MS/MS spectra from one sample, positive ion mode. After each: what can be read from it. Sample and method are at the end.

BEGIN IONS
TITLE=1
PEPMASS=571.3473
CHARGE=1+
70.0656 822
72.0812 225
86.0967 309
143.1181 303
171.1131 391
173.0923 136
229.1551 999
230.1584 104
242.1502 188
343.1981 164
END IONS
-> C26H47N6O8+; most likely C26H46N6O8 as [M+H]+. No structure assigned. Confidence 0.77. It comes off at 2.2 min.

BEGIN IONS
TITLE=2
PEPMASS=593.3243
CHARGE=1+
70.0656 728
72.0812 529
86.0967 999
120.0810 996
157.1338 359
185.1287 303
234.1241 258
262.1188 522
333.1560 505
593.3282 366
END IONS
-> Ion formula probably C26H46N6NaO8+. Another ion of the same compound would help confirm this. Confidence 0.70. It comes off at 2.2 min.

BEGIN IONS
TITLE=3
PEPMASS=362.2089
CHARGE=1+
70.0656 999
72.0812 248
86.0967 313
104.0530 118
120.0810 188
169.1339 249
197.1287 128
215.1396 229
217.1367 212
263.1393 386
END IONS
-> Main product ions: 263.1393 C14H19N2O3+, 169.1339 C9H17N2O+, 86.0967 C5H12N+, 70.0656 C4H8N+. C19H28N3O4+; most likely C19H27N3O4 as [M+H]+. No structure assigned. Confidence 0.80. It comes off at 2.2 min.
Possible structures for C19H27N3O4 [M+H]+ (probability): Pro-Phe-Val, CC(C)C(NC(=O)C(Cc1ccccc1)NC(=O)C1CCCN1)C(=O)O (9%) | Phe-Pro-Val, CC(C)C(NC(=O)C1CCCN1C(=O)C(N)Cc1ccccc1)C(=O)O (3%) | other (88%)

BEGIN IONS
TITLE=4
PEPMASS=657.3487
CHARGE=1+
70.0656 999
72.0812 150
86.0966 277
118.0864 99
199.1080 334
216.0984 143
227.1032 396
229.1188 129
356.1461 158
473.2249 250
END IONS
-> Main product ions: 199.1080 C9H15N2O3+, 70.0656 C4H8N+. Ion formula probably C29H49N6O11+. Confidence 0.62. It comes off at 2.3 min.

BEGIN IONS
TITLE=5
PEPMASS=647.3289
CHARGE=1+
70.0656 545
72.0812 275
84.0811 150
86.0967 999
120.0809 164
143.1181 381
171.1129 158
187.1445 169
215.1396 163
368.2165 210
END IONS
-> Ion formula probably C27H47N6O12+. This scan alone may not settle the call. Confidence 0.52. It comes off at 2.3 min.

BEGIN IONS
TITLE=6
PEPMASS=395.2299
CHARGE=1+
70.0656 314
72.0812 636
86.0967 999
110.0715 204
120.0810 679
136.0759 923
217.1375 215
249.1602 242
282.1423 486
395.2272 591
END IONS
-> Ion formula probably C17H32N4NaO5+. Confidence 0.52. It comes off at 2.3 min.

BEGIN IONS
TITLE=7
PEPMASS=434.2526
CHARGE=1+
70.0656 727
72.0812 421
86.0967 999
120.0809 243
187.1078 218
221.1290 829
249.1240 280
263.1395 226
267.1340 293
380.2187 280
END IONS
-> By mass alone: 86.0967 C5H12N+, 72.0812 C4H10N+, 70.0656 C4H8N+. Formula: undetermined. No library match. It comes off at 2.3 min.

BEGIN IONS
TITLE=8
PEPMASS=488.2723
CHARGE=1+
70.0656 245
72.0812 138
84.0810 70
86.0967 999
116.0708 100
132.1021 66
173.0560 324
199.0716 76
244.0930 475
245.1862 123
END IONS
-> Fragment formulas: 244.0930 C9H14N3O5+, 173.0560 C6H9N2O4+, 86.0967 C5H12N+. Ion formula probably C21H38N5O8+. Confidence 0.61. It comes off at 2.3 min.

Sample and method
Species: Mus musculus
MS platform: QExactive
Sample metadata: strain: DBA/2J; time: 1 week; material: feces
Study: Mouse Paroxetine administration
MassIVE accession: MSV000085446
